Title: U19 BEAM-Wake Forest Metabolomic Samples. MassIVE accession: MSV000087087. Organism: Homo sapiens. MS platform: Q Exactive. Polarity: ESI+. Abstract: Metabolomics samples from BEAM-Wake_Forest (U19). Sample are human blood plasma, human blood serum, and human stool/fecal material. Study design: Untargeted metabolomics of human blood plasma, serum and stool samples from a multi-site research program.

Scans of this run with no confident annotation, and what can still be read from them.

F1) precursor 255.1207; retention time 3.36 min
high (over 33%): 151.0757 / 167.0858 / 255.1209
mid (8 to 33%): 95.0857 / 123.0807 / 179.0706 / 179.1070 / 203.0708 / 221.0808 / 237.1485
Composition C11H20NaO5+; not identified further. This ion alone may not settle the call.

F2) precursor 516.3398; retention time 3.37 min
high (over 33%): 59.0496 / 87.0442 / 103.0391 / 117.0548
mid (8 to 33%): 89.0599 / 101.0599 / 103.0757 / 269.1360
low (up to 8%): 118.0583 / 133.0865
C23H50NO11+; most likely C23H46O11 as [M+NH4]+. No structure assigned. Likely class: Carboxylic acids and derivatives.
Peaks: 59.0496 C3H7O+; 87.0442 C4H7O2+; 89.0599 C4H9O2+; 101.0599 C5H9O2+; 103.0391 C4H7O3+; 103.0757 C5H11O2+; 117.0548 C5H9O3+; 133.0865 C6H13O3+
Chance of each structure for C23H46O11 [M+NH4]+: COCCOCCOCCOCCOCCOCCOCCOCCOCC(=O)OC(C)(C)C, p=0.33; CCCCOCCOCCOCCOCCOCCOCCOCCOCCOCC(=O)OC, p=0.13; other, p=0.54

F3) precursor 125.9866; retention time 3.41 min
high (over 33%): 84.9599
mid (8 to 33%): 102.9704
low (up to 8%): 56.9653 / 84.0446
Likely calcium adduct ion: CaC3H4NO2+.
